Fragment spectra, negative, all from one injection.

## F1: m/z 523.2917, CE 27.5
(59.014,1000) (C2H3O2-)
(71.014,289) (C3H3O2-)
(85.029,81) (C4H5O2-)
(101.024,81) (C4H5O3-)
(113.024,97) (C5H5O3-)
(165.055,68) (C9H9O3-)
(271.109,94)
(289.119,79)
(400.210,64)
(523.297,76) (precursor)
-> Ion formula probably C28H43O9-. (p = 0.66).
Chance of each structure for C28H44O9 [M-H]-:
- Xylongoic acid C, CC(=O)OCC1OC(OCCC2(C)CCC3C(=CCC4C(C)(C(=O)O)CCCC34C)C2)C(O)C(O)C1O, p=0.08
- CC(=O)OC1C(OCCC2(C)CCC3C(=CCC4C(C)(C(=O)O)CCCC34C)C2)OC(CO)C(O)C1O (in silico), p=0.07
- C=CC(C)(CCC1C(=C)CCC2C(C)(C(=O)O)CCCC12C)OC1OC(CO)C(O)C(O)C1OC(C)=O (in silico), p=0.03
- none of these, p=0.82

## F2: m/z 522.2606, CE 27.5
(59.014,45) (C2H3O2-)
(119.050,69) (C8H7O-)
(124.077,109) (C7H10NO-)
(134.061,185) (C8H8NO-)
(173.097,211) (C12H13O-)
(180.066,63)
(200.160,48)
(202.086,60)
(261.103,59) (C17H13N2O-)
(262.110,76) (C14H16NO4-)
(448.222,80)
(462.240,1000) (C27H32N3O4- (loss of C2H4O2))
-> Ion formula probably C29H36N3O6-. (p = 0.61).

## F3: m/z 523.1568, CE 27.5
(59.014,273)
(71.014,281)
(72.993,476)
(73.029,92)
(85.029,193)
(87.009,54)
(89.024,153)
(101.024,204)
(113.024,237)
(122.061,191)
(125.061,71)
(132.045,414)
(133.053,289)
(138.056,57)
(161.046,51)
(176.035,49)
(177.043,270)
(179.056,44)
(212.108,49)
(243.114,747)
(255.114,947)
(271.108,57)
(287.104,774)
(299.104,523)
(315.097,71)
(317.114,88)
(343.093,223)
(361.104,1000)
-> Neutral losses: C6H10O5 to 361.104, C6H12O6 to 343.093. Small ions: 161.046 C6H9O5-, 138.056 C7H8NO2-, 132.045 C8H6NO-, 125.061 C7H9O2-, 113.024 C5H5O3-, 101.024 C4H5O3-, 89.024 C3H5O3-, 87.009 C3H3O3-, 85.029 C4H5O2-, 73.029 C3H5O2-, 72.993 C2HO3-, 71.014 C3H3O2-, 59.014 C2H3O2-. Commonly read as 113.024 (hexuronic acid or hexose fragment), 89.024 (lactate), though other structures fit. No confident formula. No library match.

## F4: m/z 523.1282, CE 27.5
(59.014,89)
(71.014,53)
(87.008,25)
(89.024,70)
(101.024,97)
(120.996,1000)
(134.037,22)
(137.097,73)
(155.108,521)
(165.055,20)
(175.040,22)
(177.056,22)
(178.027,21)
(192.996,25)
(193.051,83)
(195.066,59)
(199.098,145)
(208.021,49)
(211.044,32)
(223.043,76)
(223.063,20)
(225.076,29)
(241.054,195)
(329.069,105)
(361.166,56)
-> Small ions: 155.108 C9H15O2-, 137.097 C9H13O-, 101.024 C4H5O3-, 89.024 C3H5O3-, 71.014 C3H3O2-, 59.014 C2H3O2-. No confident formula. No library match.

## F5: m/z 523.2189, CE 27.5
(59.014,178) (C2H3O2-)
(71.014,139) (C3H3O2-)
(75.009,29)
(85.030,56) (C4H5O2-)
(89.024,111) (C3H5O3-)
(101.024,77) (C4H5O3-)
(109.030,29)
(113.024,123) (C5H5O3-)
(119.035,29)
(120.012,76)
(122.037,90)
(137.097,20)
(155.108,480) (C9H15O2-)
(161.046,24)
(165.056,258) (C9H9O3-)
(179.071,64) (C10H11O3-)
(199.098,138) (C10H15O4-)
(203.092,49) (C9H15O5-)
(315.124,27)
(343.212,63) (C18H31O6-)
(346.142,163) (C19H22O6-•)
(361.166,1000) (C20H25O6-)
(361.218,50)
-> Tentatively Secoisolariciresinol monoglucoside, COc1cc(CC(CO)C(COC2OC(CO)C(O)C(O)C2O)Cc2ccc(O)c(OC)c2)ccc1O or a related isomer (C26H36O11, [M-H]-). Class: Lignan glycosides. (p = 0.53).
Chance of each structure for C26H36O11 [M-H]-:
- Secoisolariciresinol monoglucoside, COc1cc(CC(CO)C(COC2OC(CO)C(O)C(O)C2O)Cc2ccc(O)c(OC)c2)ccc1O, p=0.53
- none of these, p=0.47

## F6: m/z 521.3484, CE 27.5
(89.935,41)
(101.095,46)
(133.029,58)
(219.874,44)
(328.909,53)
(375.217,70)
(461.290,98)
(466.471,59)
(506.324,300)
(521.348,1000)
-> Ion formula probably C30H49O7-.

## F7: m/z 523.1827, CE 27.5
(59.014,167) (C2H3O2-)
(73.029,63) (C3H5O2-)
(87.009,354) (C3H3O3-)
(105.019,220) (C3H5O4-)
(120.997,41)
(124.151,34)
(165.055,184) (C9H9O3-)
(166.063,122) (C9H10O3-•)
(181.087,42) (C10H13O3-)
(194.059,36)
(209.046,37) (C10H9O5-)
(224.069,320) (C11H12O5-•)
(225.077,902) (C11H13O5-)
(239.092,404) (C12H15O5-)
(435.165,137)
(523.182,1000) (precursor)
-> Ion formula probably C25H31O12-. (p = 0.81).

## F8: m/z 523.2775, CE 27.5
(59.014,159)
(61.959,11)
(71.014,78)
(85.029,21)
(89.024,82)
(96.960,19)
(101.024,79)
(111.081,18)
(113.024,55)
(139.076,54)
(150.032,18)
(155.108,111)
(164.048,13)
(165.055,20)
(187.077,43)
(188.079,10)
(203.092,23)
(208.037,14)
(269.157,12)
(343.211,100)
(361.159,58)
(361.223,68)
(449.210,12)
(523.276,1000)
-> Small ions: 155.108 C9H15O2-, 113.024 C5H5O3-, 111.081 C7H11O-, 101.024 C4H5O3-, 89.024 C3H5O3-, 85.029 C4H5O2-, 71.014 C3H3O2-, 59.014 C2H3O2-. Commonly read as 113.024 (hexuronic acid or hexose fragment), 89.024 (lactate), though other structures fit. Candidate ion formulas, none certain: C25H39N4O8- (score 0.13, explains 89%). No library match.

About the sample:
Species named by the depositors: Selaginella moellendorffii
Instrument: Q Exactive
Study: Reference metabolome of Selaginella moellendorffii, several tissues, redundant spectra removed
